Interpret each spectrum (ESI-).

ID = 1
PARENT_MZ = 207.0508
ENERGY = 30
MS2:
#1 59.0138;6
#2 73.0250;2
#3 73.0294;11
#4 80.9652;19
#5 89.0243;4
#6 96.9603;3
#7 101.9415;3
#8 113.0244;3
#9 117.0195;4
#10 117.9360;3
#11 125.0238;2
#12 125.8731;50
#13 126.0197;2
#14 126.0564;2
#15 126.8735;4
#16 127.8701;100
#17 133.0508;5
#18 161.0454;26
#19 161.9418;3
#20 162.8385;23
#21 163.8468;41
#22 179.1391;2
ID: Best ion formula, uncertain: C7H11O7-. Much of the strong signal is not assigned to this ion. The spectrum may be mixed. Elutes at 0.8 min.

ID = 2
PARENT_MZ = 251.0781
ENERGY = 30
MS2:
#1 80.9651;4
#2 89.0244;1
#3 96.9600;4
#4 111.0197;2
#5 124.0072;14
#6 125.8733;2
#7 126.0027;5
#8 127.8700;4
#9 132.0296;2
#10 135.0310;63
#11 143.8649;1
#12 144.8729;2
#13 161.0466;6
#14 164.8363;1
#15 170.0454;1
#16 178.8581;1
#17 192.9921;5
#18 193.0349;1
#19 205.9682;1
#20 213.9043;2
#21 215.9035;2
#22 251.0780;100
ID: [M-H]- of C10H12N4O4; a weak lead is Deoxyinosine, O=c1[nH]cnc2c1ncn2C1CC(O)C(CO)O1 or something close to it. Likely class: Purine nucleosides. Estimated probability 0.52. Elutes at 0.8 min.
Fragment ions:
  135.0310: C5H3N4O-
  161.0466: C7H5N4O- (loss of C3H6O3)
  251.0780: C10H11N4O4- precursor
Ranked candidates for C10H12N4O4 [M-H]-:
  Deoxyinosine, O=c1[nH]cnc2c1ncn2C1CC(O)C(CO)O1 (0.47)
  1-[4-hydroxy-5-(hydroxymethyl)oxolan-2-yl]-7H-purin-6-one, O=c1c2[nH]cnc2ncn1C1CC(O)C(CO)O1 (0.03)
  not listed (0.50)

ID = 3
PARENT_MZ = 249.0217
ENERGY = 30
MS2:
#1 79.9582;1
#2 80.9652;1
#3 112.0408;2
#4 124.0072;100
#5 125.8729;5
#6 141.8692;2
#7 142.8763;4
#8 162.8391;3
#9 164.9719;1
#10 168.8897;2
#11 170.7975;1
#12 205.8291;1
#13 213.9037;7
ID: Best ion formula, uncertain: C4H13N2O6S2-. Another ion of the same compound would help confirm this. Estimated probability 0.87. Elutes at 0.8 min.
Fragment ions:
  124.0072: C2H6NO3S-

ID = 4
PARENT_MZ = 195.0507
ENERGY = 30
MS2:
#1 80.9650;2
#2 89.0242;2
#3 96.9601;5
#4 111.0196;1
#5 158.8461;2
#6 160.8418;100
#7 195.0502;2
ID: Best ion formula, uncertain: C6H11O7-. Much of the strong signal is not assigned to this ion. The spectrum may be mixed. Elutes at 0.8 min.

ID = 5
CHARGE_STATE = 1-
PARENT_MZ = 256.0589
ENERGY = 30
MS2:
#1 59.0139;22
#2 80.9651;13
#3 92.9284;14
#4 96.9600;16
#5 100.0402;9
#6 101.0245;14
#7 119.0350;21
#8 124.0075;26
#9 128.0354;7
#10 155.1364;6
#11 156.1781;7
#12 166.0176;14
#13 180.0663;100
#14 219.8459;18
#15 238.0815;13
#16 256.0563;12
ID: The ion is C8H15ClNO6-. A better scan would help confirm this. Much of the strong signal is not assigned to this ion. Elutes at 0.7 min.

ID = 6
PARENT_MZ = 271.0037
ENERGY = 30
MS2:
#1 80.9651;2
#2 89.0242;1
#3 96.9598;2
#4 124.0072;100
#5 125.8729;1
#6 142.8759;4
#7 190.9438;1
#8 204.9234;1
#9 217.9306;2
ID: Best ion formula, uncertain: C4H12N2NaO6S2-. Another ion of the same compound would help confirm this. Estimated probability 0.86. Elutes at 0.8 min.
Fragment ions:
  124.0072: C2H6NO3S-

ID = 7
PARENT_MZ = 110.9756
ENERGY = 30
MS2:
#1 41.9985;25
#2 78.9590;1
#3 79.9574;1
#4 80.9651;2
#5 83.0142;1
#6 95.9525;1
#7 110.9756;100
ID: The ion is CH3O4S-. The spectrum may be mixed. Elutes at 0.8 min.

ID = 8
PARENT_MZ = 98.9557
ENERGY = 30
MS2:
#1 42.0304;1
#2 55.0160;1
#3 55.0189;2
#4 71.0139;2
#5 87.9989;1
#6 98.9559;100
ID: No confident formula. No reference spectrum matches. Elutes at 0.8 min.

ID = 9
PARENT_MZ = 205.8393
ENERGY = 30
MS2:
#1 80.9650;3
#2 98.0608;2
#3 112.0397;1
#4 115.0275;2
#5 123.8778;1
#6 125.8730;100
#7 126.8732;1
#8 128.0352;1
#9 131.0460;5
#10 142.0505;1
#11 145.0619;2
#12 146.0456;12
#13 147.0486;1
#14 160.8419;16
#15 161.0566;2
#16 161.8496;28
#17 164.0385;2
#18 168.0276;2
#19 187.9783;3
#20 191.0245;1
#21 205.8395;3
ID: Likely inorganic or metal-containing ion. Estimated probability 0.80. Elutes at 0.7 min.

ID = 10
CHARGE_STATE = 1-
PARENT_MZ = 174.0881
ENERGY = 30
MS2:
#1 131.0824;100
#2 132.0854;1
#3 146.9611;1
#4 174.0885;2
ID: [M-H]- of C6H13N3O3, probably Citrulline, NC(=O)NCCCC(N)C(=O)O. Likely class: Carboxylic acids and derivatives. Estimated probability 0.80. Elutes at 0.8 min.
Fragment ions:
  131.0824: C5H11N2O2- (loss of HNCO)
  174.0885: C6H12N3O3- precursor
Ranked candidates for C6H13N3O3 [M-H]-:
  Citrulline, NC(=O)NCCCC(N)C(=O)O (0.80)
  not listed (0.20)

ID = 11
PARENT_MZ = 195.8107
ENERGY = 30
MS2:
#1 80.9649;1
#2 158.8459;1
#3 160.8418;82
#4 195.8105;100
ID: Likely inorganic or metal-containing ion. A better scan would help confirm this. Estimated probability 0.69. Elutes at 0.8 min.

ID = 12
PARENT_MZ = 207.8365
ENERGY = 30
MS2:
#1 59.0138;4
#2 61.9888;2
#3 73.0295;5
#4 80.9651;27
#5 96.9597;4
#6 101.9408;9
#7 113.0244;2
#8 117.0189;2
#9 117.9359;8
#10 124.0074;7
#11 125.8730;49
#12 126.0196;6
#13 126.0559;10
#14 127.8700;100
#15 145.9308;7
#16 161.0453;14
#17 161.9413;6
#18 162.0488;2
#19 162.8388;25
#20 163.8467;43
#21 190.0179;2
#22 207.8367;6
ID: Likely inorganic or metal-containing ion. Estimated probability 0.80. The spectrum may be mixed. Elutes at 0.8 min.

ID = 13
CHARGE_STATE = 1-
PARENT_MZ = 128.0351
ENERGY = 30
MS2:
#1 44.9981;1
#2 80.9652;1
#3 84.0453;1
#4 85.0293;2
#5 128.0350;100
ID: [M-H]- of C5H7NO3; a weak lead is dimethadione, CC1(C)OC(=O)N=C1O or something close to it. Estimated probability 0.51. Elutes at 0.8 min.
Fragment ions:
  44.9981: CHO2- (loss of C4H5NO)
  84.0453: C4H6NO- (loss of CO2)
  85.0293: C4H5O2- (loss of HNCO)
  128.0350: C5H6NO3- precursor
Ranked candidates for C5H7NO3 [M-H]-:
  dimethadione, CC1(C)OC(=O)N=C1O (0.41)
  4-amino-2-methyl-4-oxobut-2-enoic acid, CC(=CC(N)=O)C(=O)O (0.04)
  not listed (0.55)

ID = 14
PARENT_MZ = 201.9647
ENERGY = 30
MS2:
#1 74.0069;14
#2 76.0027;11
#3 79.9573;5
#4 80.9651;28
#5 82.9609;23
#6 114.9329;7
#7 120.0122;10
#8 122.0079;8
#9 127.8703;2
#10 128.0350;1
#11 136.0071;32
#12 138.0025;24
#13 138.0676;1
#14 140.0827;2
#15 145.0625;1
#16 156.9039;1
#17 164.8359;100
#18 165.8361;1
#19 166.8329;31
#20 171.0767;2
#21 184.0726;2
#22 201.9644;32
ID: Best ion formula, uncertain: C3H5FNO4S2-. The spectrum may be mixed. Elutes at 0.8 min.

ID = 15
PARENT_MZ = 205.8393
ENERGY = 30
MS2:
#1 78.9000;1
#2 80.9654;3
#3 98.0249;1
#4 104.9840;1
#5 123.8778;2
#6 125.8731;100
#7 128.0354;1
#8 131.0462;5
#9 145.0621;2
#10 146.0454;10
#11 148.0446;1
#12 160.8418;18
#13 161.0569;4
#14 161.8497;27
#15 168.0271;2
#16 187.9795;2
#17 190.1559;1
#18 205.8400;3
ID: Likely inorganic or metal-containing ion. Estimated probability 0.80. Elutes at 0.8 min.

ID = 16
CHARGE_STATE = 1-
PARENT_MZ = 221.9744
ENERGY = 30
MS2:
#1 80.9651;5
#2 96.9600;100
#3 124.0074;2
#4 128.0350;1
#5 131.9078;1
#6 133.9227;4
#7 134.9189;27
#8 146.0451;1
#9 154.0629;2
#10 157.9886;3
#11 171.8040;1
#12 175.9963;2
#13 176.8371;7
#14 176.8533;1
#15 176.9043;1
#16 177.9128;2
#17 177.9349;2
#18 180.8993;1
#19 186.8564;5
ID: Likely inorganic or metal-containing ion. Estimated probability 0.80. Elutes at 0.8 min.

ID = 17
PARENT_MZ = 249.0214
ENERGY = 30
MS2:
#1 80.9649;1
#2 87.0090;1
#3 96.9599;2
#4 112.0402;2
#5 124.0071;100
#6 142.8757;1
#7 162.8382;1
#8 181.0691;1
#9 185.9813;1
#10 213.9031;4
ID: Best ion formula, uncertain: C4H13N2O6S2-. Estimated probability 0.89. Elutes at 0.8 min.
Fragment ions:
  124.0071: C2H6NO3S-

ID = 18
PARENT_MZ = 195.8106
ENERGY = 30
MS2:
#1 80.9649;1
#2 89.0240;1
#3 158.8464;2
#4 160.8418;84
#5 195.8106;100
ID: Likely inorganic or metal-containing ion. Estimated probability 0.80. Elutes at 0.8 min.

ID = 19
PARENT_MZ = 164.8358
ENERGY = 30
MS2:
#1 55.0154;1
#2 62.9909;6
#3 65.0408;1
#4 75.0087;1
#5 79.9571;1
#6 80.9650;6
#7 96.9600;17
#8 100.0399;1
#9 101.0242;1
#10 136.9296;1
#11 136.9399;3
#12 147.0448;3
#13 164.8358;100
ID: No confident formula. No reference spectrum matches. Elutes at 0.8 min.

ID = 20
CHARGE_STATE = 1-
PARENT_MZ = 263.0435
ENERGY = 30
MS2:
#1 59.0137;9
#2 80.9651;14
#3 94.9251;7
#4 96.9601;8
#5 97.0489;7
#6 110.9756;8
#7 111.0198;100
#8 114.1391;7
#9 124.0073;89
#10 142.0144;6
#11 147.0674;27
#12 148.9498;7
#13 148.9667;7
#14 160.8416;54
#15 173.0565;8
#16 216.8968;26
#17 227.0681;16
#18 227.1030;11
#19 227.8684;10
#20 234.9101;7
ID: The ion is C9H12ClN2O5-. A better scan would help confirm this. Elutes at 0.8 min.

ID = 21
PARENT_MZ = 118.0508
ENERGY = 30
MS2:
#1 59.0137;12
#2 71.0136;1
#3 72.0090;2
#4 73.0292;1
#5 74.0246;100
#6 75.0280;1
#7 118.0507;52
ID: [M-H]- of C4H9NO3; best candidate, uncertain: threonine, CC(O)C(N)C(=O)O. Likely class: Carboxylic acids and derivatives. Estimated probability 0.70. Elutes at 0.8 min.
Fragment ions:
  59.0137: C2H3O2- (loss of C2H5NO)
  74.0246: C2H4NO2- (loss of C2H4O)
  118.0507: C4H8NO3- precursor
Ranked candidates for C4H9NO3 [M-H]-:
  threonine, CC(O)C(N)C(=O)O (0.70)
  not listed (0.30)

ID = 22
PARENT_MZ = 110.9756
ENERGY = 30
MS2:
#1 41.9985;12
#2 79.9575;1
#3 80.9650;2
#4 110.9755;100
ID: The ion is CH3O4S-. Elutes at 0.8 min.

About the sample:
Species: Mus musculus
MS platform: Thermo Orbitrap Exploris 120
Dose: 0 mg/kg
Time: 8 weeks
Extract: 80% methanol-water
Treatment: saline control (gavage)
Material: ileal contents
Strain: C57BL/6J
Dataset: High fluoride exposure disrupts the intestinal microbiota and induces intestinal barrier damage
